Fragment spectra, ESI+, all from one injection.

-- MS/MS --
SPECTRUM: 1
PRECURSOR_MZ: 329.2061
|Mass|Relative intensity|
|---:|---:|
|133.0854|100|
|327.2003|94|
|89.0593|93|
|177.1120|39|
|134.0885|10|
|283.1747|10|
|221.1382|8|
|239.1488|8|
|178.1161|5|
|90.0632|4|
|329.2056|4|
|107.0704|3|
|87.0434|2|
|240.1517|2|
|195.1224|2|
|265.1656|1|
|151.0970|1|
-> Fragments with one fitting formula: 133.0854 C6H13O3+, 89.0593 C4H9O2+. Possible markers: 133.0854 (polyethylene glycol unit), 89.0593 (polyethylene glycol unit). Formula: undetermined. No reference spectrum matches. Elutes at 2.5 min.

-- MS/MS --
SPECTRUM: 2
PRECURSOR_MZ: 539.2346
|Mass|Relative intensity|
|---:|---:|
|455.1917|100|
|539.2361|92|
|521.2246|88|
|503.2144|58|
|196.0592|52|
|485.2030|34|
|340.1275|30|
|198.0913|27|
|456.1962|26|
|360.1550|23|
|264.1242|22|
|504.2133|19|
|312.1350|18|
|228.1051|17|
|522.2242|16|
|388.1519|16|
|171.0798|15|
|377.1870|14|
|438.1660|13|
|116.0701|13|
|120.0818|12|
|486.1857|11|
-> Losses from the precursor: 3 H2O to 485.2030. Fragments with one fitting formula: 116.0701 C5H10NO2+. Formula: undetermined. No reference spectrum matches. Elutes at 2.4 min.

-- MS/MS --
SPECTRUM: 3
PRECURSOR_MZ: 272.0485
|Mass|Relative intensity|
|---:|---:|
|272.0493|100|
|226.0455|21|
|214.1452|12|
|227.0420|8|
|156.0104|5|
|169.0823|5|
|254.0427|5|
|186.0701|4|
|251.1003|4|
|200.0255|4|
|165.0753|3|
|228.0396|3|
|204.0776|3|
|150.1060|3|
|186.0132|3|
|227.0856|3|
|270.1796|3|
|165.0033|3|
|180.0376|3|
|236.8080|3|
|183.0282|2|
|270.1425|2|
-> Ion formula C13H10N3O2S+; adduct and structure open. A better scan would help confirm this. Elutes at 2.4 min.

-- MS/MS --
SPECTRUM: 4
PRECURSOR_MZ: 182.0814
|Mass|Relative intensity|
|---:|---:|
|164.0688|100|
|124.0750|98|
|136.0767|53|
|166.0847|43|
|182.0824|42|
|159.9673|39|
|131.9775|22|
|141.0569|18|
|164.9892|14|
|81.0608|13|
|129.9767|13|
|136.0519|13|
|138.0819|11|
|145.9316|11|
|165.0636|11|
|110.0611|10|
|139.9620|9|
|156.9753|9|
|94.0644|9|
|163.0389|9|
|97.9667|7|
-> C9H12NO3+; most likely C9H11NO3 as [M+H]+. No structure assigned. Elutes at 2.2 min.

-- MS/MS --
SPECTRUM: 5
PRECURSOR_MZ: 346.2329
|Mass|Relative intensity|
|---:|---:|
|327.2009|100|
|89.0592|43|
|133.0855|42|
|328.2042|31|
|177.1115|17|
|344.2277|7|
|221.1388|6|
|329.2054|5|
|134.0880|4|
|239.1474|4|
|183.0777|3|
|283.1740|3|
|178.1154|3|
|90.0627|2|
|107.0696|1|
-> Fragments with one fitting formula: 133.0855 C6H13O3+, 89.0592 C4H9O2+. Possible markers: 133.0855 (polyethylene glycol unit), 89.0592 (polyethylene glycol unit). Formula: undetermined. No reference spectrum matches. Elutes at 2.5 min.

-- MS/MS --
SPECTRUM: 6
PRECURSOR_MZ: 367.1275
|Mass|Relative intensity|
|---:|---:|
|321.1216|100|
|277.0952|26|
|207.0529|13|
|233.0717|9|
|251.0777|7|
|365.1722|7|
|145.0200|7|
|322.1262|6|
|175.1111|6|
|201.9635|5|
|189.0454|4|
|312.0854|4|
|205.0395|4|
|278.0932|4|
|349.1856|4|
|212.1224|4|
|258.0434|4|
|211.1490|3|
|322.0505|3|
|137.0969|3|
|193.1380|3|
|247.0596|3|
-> Ion formula probably C20H19N2O5+. A better scan would help confirm this. Elutes at 2.3 min.
Peak assignments: 321.1216 C19H17N2O3+; 312.0854 C17H14NO5+; 277.0952 C17H13N2O2+; 207.0529 C10H9NO4+•; 175.1111 C12H15O+

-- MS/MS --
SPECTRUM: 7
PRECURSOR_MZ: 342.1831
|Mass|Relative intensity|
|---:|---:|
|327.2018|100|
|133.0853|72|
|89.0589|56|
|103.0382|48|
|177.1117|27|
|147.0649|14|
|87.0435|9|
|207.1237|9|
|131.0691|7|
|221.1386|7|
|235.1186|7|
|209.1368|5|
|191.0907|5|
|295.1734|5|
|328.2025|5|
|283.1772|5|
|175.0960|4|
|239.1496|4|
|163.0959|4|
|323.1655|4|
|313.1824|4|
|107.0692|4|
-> Probably not a sample metabolite as such: magnesium adduct ion, MgC18H28N3S+. Elutes at 2.5 min.

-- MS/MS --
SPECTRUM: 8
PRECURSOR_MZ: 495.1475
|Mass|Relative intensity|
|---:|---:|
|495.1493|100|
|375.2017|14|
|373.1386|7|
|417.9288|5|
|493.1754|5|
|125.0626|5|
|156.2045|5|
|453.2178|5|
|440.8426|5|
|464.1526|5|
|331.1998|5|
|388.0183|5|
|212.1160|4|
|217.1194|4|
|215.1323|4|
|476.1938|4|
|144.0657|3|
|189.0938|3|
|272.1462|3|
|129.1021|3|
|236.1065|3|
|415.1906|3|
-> Losses from the precursor: SO3 to 415.1906. Fragments with one fitting formula: 144.0657 C6H10NO3+, 129.1021 C6H13N2O+. Formula: undetermined. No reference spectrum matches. Elutes at 2.4 min.

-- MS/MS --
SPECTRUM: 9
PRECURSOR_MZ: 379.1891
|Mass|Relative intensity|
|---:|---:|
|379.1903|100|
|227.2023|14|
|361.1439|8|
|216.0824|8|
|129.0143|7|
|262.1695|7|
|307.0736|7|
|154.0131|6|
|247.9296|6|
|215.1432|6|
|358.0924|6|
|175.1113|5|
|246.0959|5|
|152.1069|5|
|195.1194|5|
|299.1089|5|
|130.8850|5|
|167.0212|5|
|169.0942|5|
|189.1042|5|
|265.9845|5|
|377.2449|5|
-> Fragments with one fitting formula: 154.0131 C6H4NO4+, 152.1069 C9H14NO+. Formula: undetermined. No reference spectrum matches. Elutes at 2.4 min.

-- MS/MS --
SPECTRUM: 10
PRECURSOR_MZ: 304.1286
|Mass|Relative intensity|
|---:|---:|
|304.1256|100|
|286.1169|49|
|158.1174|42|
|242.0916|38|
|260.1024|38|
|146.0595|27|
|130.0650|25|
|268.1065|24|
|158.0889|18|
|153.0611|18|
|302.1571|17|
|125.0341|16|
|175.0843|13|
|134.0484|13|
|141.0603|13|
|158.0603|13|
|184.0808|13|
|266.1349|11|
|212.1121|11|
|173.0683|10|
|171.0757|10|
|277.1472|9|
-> Losses from the precursor: H2O to 286.1169, 2 H2O to 268.1065. Formula candidates: C15H18N3O4+, score 0.91. Top candidate: [M+H]+ of C15H17N3O4. Under C15H18N3O4+: peaks explained: 286.1169 C15H16N3O3+, 268.1065 C15H14N3O2+, 260.1024 C13H14N3O3+, 242.0916 C13H12N3O2+, 171.0757 C7H11N2O3+, 158.0603 C10H8NO+, 146.0595 C9H8NO+, 130.0650 C9H8N+, 125.0341 C5H5N2O2+. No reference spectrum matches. Elutes at 2.2 min.

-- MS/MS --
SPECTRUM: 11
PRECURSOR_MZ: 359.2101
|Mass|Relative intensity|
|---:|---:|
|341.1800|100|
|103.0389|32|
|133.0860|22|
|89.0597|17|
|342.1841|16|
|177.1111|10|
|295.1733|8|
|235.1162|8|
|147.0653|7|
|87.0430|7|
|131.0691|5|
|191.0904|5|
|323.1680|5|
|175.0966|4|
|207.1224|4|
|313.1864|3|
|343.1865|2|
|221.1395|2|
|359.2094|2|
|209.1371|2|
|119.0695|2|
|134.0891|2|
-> Probably not a sample metabolite as such: magnesium adduct ion, MgC17H35O4S+. Elutes at 2.5 min.

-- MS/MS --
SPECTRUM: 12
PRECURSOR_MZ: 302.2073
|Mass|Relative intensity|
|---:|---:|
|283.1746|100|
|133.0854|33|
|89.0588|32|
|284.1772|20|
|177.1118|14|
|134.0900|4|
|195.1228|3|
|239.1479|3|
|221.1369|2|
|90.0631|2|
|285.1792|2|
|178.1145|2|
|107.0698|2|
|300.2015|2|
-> Probably not a sample metabolite as such: magnesium adduct ion, MgC16H31O2Na+. Elutes at 2.3 min.

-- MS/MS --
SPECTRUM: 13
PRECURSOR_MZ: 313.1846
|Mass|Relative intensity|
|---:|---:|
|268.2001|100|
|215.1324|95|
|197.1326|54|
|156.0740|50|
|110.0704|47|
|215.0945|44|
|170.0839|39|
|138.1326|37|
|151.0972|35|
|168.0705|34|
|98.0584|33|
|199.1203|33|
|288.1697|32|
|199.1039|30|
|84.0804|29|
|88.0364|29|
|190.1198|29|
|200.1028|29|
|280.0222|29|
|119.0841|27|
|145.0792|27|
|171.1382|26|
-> Fragments with one fitting formula: 151.0972 C7H11N4+, 110.0704 C5H8N3+, 84.0804 C5H10N+. Possible markers: 110.0704 (histidine immonium), 84.0804 (lysine or pipecolate immonium). Formula: undetermined. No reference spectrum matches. Elutes at 2.2 min.

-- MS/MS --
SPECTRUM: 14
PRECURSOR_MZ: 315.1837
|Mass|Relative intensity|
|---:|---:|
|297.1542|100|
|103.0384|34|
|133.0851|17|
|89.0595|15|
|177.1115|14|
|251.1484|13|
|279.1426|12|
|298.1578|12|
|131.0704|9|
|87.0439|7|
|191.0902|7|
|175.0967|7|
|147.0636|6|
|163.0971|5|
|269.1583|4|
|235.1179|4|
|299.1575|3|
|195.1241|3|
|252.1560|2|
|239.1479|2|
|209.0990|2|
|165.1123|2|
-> Probably not a sample metabolite as such: magnesium adduct ion, MgC15H31O3S+. Elutes at 2.3 min.

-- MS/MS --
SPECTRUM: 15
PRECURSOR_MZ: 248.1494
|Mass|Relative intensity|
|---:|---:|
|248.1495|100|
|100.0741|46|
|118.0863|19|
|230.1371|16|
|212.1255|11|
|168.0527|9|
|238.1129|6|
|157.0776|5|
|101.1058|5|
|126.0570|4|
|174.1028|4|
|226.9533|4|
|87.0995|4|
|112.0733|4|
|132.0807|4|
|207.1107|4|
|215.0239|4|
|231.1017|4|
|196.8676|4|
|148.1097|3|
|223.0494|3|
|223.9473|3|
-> C11H22NO5+; most likely C11H21NO5 as [M+H]+. No structure assigned. Elutes at 2.3 min.

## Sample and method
Sample origin: Homo sapiens
MS platform: maXis impact HD
Study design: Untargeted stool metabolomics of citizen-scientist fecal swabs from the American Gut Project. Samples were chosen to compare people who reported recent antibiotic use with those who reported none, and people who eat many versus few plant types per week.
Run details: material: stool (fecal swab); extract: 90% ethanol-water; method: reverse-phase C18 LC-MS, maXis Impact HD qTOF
Dataset: American Gut Phase 1 - Metabolomics
Repository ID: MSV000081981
